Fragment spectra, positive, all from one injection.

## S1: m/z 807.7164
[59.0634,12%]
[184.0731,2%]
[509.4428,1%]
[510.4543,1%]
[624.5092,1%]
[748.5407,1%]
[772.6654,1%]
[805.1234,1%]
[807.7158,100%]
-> Best ion formula, uncertain: C49H95N2O6+. This ion alone may not settle the call. RT 9.9 min.

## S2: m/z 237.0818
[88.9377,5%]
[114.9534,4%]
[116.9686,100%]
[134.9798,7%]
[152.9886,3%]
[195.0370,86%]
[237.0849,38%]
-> Probably not a sample metabolite as such: calcium adduct ion, CaC8H21O3S+. RT 9.9 min.

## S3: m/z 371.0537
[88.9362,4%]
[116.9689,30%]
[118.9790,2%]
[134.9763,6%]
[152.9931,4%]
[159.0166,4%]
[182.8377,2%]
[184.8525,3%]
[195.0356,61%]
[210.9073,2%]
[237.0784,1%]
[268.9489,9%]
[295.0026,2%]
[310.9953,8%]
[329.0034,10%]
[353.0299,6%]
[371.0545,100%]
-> Reads as metal adduct ion. RT 9.9 min.

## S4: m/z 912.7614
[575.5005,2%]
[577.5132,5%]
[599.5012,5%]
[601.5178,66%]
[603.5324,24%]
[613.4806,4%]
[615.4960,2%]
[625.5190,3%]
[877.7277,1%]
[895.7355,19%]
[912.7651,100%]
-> Best ion formula, uncertain: C57H102NO7+. RT 9.9 min.
Peak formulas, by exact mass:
- m/z 599.5012 C39H67O4+
- m/z 601.5178 C39H69O4+
- m/z 603.5324 C39H71O4+
- m/z 613.4806 C39H65O5+
- m/z 625.5190 C41H69O4+
- m/z 895.7355 C57H99O7+ (NH3 lost)
- m/z 912.7651 C57H102NO7+ precursor

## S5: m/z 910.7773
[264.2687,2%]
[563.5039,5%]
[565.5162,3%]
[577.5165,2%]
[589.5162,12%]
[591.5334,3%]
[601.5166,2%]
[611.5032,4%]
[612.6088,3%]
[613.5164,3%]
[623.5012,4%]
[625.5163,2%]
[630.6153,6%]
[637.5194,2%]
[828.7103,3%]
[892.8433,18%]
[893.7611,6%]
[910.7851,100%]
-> The ion is C58H104NO6+. Class: Glycerolipids. This scan alone may not settle the call. RT 10.4 min.
Peak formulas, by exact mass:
- m/z 264.2687 C18H34N+
- m/z 563.5039 C36H67O4+
- m/z 565.5162 C36H69O4+
- m/z 577.5165 C37H69O4+
- m/z 589.5162 C38H69O4+
- m/z 591.5334 C38H71O4+
- m/z 601.5166 C39H69O4+
- m/z 611.5032 C40H67O4+
- m/z 612.6088 C42H78NO+
- m/z 613.5164 C40H69O4+
- m/z 623.5012 C41H67O4+
- m/z 625.5163 C41H69O4+
- m/z 630.6153 C42H80NO2+
- m/z 637.5194 C42H69O4+
- m/z 828.7103 C52H94NO6+ (C6H10 lost)
- m/z 893.7611 C58H101O6+ (NH3 lost)
- m/z 910.7851 C58H104NO6+ precursor

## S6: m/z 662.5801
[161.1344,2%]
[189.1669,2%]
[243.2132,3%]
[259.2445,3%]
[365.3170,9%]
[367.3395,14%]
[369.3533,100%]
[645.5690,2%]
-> Tentatively the lipid CE 18:4 (C45H72O2, [M+NH4]+). RT 10.4 min.
Peak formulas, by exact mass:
- m/z 367.3395 C27H43+
- m/z 369.3533 C27H45+

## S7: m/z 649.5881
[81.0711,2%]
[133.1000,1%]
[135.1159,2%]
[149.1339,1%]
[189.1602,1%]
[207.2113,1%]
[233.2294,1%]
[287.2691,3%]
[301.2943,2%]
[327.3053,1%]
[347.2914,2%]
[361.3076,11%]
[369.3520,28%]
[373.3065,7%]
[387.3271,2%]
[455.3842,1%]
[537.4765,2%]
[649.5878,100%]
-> Tentatively the lipid CE 18:2 (C45H76O2, [M+H]+). RT 10.8 min.
Peak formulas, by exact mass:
- m/z 81.0711 C6H9+
- m/z 135.1159 C10H15+
- m/z 327.3053 C24H39+
- m/z 361.3076 C24H41O2+
- m/z 369.3520 C27H45+
- m/z 387.3271 C26H43O2+
- m/z 649.5878 C45H77O2+ precursor

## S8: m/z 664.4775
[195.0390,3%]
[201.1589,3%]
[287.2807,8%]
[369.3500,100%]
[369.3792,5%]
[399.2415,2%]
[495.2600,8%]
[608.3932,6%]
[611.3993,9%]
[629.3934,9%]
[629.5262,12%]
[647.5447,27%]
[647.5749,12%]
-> Formula candidates: C38H66NO8+ (score 0.09, explains 37%). RT 10.8 min.

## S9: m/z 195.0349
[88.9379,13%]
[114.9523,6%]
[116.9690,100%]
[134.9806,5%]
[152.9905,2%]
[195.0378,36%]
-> Reads as inorganic or metal-containing ion. RT 11.1 min.

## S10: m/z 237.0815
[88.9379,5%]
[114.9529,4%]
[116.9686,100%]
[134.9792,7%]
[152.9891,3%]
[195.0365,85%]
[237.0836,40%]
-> Probably not a sample metabolite as such: calcium adduct ion, CaC8H21O3S+. RT 11.1 min.

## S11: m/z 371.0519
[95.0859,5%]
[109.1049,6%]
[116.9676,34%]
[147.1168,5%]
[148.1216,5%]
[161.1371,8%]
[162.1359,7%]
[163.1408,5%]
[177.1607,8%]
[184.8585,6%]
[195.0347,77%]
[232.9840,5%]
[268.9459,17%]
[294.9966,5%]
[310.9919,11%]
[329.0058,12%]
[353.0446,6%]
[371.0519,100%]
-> Reads as metal adduct ion. This scan alone may not settle the call. RT 11.1 min.

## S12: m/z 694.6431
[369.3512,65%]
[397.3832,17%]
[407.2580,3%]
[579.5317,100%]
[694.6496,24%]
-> The ion is C47H84NO2+. This scan alone may not settle the call. RT 11.1 min.

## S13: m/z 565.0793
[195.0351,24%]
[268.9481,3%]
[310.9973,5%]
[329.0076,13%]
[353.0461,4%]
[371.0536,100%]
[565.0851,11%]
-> Formula candidates: C27H22N2O8PS+ (score 0.09, explains 100%). RT 11.2 min.

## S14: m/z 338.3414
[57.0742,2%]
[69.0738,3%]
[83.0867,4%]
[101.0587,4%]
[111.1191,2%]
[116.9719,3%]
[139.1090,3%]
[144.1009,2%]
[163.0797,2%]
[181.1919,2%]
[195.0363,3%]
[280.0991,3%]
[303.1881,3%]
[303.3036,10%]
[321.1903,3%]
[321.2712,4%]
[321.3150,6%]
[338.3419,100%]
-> The ion is C22H44NO+. RT 11.2 min.

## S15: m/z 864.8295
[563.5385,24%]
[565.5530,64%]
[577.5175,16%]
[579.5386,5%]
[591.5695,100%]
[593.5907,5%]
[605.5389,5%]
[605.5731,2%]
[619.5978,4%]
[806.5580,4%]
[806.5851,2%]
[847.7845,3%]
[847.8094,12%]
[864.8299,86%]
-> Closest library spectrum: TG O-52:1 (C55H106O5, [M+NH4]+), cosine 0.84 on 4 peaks; too weak to name it. Mass differences fit NH3 to 847.8094. RT 11.3 min.

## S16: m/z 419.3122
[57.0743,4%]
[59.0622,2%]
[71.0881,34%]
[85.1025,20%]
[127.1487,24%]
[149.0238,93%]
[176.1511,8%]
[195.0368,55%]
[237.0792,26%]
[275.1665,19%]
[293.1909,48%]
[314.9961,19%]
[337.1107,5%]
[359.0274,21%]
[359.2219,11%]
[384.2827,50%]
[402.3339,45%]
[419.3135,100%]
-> The ion is C26H43O4+. This scan alone may not settle the call. RT 11.4 min.

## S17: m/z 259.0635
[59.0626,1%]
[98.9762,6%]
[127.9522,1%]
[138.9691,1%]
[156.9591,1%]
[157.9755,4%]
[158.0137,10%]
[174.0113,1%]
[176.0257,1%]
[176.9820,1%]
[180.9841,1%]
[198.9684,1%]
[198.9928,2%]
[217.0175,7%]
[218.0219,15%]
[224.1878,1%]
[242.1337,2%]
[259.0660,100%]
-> Probably not a sample metabolite as such: iron adduct ion, FeC13H17NO+. RT 11.5 min.

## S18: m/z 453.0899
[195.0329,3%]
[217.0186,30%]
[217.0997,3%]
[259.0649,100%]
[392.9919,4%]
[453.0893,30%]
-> Formula candidates: C18H23NaO10P+ (score 0.15, explains 83%). RT 11.5 min.

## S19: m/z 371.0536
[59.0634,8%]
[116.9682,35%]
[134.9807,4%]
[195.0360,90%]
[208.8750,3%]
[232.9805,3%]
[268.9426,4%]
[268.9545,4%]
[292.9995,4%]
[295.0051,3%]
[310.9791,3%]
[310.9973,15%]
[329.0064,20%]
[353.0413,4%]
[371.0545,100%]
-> Reads as metal adduct ion. RT 11.5 min.

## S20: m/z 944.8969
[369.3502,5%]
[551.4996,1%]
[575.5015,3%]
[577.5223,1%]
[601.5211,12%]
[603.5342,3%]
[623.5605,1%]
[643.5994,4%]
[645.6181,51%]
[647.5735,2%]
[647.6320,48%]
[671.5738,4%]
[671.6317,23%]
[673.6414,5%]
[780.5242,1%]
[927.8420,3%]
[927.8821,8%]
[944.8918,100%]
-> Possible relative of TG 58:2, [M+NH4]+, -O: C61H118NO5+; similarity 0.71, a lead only. RT 11.6 min.

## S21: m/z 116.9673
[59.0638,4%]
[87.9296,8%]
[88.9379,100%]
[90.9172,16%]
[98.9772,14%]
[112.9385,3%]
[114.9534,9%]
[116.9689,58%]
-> Reads as inorganic or metal-containing ion. RT 11.6 min.

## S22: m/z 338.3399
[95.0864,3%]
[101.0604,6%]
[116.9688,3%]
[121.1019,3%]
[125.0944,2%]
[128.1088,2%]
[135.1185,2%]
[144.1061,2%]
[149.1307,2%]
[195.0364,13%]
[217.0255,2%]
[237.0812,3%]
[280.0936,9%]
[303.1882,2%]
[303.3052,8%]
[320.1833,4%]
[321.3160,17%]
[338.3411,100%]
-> The ion is C22H44NO+. RT 11.6 min.

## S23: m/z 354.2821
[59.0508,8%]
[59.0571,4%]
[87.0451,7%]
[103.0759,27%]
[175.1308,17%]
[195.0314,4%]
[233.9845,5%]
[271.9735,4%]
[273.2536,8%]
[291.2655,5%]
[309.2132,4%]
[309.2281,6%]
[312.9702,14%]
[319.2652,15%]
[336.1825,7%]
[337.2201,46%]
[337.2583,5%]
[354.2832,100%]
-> Mass differences fit NH3 to 337.2583. By mass alone: 87.0451 C4H7O2+. RT 11.7 min.

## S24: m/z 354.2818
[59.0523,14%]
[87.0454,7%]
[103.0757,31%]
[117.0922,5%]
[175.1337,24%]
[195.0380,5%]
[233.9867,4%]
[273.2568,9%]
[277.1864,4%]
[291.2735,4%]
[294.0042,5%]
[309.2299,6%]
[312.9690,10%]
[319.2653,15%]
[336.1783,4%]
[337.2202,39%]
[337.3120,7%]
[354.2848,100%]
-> By mass alone: 117.0922 C6H13O2+, 87.0454 C4H7O2+. RT 12.8 min.

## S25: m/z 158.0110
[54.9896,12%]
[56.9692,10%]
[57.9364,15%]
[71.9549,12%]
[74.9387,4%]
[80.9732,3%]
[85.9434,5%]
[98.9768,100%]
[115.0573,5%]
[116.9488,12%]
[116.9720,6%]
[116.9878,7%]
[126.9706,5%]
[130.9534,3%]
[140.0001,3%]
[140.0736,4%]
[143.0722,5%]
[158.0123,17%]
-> Reads as inorganic or metal-containing ion. RT 13.1 min.

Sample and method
Method: positive mode
Run type: pooled QC
Data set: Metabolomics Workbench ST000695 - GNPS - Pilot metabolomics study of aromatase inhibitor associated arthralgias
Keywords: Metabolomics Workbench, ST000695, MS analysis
